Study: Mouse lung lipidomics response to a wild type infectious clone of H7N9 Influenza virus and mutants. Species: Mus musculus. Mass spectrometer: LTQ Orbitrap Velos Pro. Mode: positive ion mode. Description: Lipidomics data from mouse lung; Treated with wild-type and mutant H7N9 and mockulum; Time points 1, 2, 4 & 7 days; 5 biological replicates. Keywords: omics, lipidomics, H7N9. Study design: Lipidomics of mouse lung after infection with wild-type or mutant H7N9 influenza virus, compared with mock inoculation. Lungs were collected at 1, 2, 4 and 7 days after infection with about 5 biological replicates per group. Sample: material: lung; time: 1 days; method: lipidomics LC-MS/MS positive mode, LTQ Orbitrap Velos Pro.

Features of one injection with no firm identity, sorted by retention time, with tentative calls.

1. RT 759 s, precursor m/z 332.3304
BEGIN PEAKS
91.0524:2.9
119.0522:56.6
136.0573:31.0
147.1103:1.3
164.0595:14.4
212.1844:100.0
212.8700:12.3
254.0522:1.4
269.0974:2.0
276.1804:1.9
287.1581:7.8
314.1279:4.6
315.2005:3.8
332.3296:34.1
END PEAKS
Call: Ion formula C23H42N+; adduct and structure open. This scan alone may not settle the call. Much of the strong signal is not assigned to this ion.

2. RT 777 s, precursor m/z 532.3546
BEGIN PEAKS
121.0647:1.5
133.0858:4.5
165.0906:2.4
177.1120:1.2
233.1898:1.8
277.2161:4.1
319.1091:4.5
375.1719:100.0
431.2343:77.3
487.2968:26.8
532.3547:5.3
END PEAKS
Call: Precursor loses C2H7N to 487.2968. Tentative formulas, best first: C31H51NO4P+, score 0.11. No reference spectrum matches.

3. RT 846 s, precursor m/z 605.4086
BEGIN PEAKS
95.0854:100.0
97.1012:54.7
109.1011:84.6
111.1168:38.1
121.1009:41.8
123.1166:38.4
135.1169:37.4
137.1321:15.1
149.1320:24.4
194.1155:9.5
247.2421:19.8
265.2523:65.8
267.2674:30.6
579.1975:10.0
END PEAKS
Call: Fragments with one fitting formula: 149.1320 C11H17+, 137.1321 C10H17+, 135.1169 C10H15+, 123.1166 C9H15+, 121.1009 C9H13+, 111.1168 C8H15+, 109.1011 C8H13+, 97.1012 C7H13+, 95.0854 C7H11+. No formula scored well. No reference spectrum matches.

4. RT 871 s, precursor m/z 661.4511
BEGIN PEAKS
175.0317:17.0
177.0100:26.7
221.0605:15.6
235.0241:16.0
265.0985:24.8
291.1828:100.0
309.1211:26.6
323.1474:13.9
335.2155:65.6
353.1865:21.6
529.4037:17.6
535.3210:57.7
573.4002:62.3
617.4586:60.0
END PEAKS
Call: Best ion formula, uncertain: C35H65O11+. This scan alone may not settle the call.

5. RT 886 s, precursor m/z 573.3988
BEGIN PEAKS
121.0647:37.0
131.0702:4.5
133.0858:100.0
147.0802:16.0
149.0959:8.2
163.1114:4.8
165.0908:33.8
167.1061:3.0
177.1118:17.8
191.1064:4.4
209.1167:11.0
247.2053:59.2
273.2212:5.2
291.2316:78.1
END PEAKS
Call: Tentatively CCCCCCCCCc1ccc(OCCOCCOCCOCCOCCOCCOCCOCCO)cc1 (C31H56O9, [M+H]+).
Possible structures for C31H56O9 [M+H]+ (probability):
CCCCCCCCCc1ccc(OCCOCCOCCOCCOCCOCCOCCOCCO)cc1 0.54
CCCCCCC(C)(C)c1ccc(OCCOCCOCCOCCOCCOCCOCCOCCO)cc1 0.03
CCC(C)CCC(CC)c1ccc(OCCOCCOCCOCCOCCOCCOCCOCCO)cc1 0.03
other 0.40
Fragment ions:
m/z 121.0647 C8H9O+
m/z 131.0702 C6H11O3+
m/z 147.0802 C10H11O+
m/z 149.0959 C10H13O+
m/z 163.1114 C11H15O+
m/z 165.0908 C10H13O2+
m/z 191.1064 C12H15O2+
m/z 209.1167 C12H17O3+
m/z 247.2053 C17H27O+
m/z 273.2212 C19H29O+
m/z 291.2316 C19H31O2+

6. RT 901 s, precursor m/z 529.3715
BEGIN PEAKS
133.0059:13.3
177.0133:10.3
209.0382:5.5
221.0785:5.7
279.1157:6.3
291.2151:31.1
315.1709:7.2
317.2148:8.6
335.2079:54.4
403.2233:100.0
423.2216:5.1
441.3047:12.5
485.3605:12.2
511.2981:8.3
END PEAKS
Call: Ion formula C29H53O8+; adduct and structure open. This scan alone may not settle the call. Much of the strong signal is not assigned to this ion.

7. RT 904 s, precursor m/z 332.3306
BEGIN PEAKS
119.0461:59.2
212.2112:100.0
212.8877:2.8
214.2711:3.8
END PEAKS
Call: Best ion formula, uncertain: C23H42N+. Much of the strong signal is not assigned to this ion.

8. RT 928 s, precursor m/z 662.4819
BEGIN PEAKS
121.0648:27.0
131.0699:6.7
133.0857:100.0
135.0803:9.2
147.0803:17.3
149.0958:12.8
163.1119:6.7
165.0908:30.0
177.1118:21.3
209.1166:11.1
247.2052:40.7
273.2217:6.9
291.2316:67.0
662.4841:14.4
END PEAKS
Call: C35H68NO10+; most likely C35H64O10 as [M+NH4]+. No structure assigned.
Possible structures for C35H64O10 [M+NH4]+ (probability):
CCCCCCCCCc1ccc(OCCOCCOCCOCCOCCOCCOCCOCCOCCOCC)cc1 0.18
CCCCCCCCCCCc1ccc(OCCOCCOCCOCCOCCOCCOCCOCCOCCO)cc1 (in silico) 0.04
other 0.78
Fragment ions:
m/z 121.0648 C8H9O+
m/z 131.0699 C6H11O3+
m/z 135.0803 C9H11O+
m/z 147.0803 C10H11O+
m/z 149.0958 C10H13O+
m/z 163.1119 C11H15O+
m/z 165.0908 C10H13O2+
m/z 209.1166 C12H17O3+
m/z 247.2052 C17H27O+
m/z 273.2217 C19H29O+
m/z 291.2316 C19H31O2+
m/z 662.4841 C35H68NO10+ precursor

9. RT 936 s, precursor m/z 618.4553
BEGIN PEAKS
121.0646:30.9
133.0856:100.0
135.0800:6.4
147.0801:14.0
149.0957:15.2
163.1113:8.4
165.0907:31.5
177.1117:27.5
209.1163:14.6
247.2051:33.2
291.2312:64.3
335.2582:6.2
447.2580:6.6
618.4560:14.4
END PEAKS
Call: Tentative formulas, best first: C33H64NO9+, score 0.65. Under C33H64NO9+: peaks explained: 447.2580 C22H39O9+, 335.2582 C21H35O3+, 291.2312 C19H31O2+, 247.2051 C17H27O+, 209.1163 C12H17O3+, 165.0907 C10H13O2+, 163.1113 C11H15O+, 149.0957 C10H13O+, 147.0801 C10H11O+, 135.0800 C9H11O+, 121.0646 C8H9O+. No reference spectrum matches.

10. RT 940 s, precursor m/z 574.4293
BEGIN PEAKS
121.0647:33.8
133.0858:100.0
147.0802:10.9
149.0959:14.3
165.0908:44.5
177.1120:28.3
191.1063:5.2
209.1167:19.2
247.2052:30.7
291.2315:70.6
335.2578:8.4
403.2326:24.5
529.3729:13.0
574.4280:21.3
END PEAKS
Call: Best ion formula, uncertain: C31H60NO8+.
Fragment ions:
m/z 121.0647 C8H9O+
m/z 147.0802 C10H11O+
m/z 149.0959 C10H13O+
m/z 165.0908 C10H13O2+
m/z 191.1063 C12H15O2+
m/z 209.1167 C12H17O3+
m/z 247.2052 C17H27O+
m/z 291.2315 C19H31O2+
m/z 403.2326 C20H35O8+
m/z 529.3729 C29H53O8+
m/z 574.4280 C31H60NO8+ precursor

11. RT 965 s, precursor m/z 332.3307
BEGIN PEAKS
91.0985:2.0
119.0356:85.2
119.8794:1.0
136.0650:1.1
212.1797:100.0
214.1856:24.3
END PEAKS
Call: Ion formula C23H42N+; adduct and structure open. This scan alone may not settle the call. Much of the strong signal is not assigned to this ion.

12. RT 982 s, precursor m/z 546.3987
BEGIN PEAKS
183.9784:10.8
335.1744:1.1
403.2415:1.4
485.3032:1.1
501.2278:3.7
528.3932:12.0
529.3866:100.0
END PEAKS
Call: Ion formula C29H56NO8+; adduct and structure open. This scan alone may not settle the call. Much of the strong signal is not assigned to this ion.

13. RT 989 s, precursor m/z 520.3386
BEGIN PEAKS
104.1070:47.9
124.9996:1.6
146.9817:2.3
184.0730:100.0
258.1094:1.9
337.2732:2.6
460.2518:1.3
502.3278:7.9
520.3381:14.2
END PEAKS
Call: C26H51NO7P+; most likely C26H50NO7P as [M+H]+. No structure assigned. Likely class: Glycerophospholipids.
Fragment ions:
m/z 104.1070 C5H14NO+
m/z 184.0730 C5H15NO4P+
m/z 502.3278 C26H49NO6P+
m/z 520.3381 C26H51NO7P+ precursor

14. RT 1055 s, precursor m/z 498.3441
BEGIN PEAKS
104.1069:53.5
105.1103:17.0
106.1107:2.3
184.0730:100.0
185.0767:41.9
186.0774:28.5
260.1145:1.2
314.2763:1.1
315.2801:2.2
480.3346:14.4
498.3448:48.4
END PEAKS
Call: Best ion formula, uncertain: C24H51NO7P+. What was isolated is the M+2 isotope of that ion.

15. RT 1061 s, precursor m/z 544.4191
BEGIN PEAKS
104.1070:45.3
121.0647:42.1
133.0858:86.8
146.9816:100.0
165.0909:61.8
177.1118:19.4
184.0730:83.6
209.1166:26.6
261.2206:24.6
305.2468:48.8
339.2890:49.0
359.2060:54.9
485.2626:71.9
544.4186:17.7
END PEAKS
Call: Fragments with one fitting formula: 133.0858 C6H13O3+, 121.0647 C8H9O+, 104.1070 C5H14NO+. No formula scored well. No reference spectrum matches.
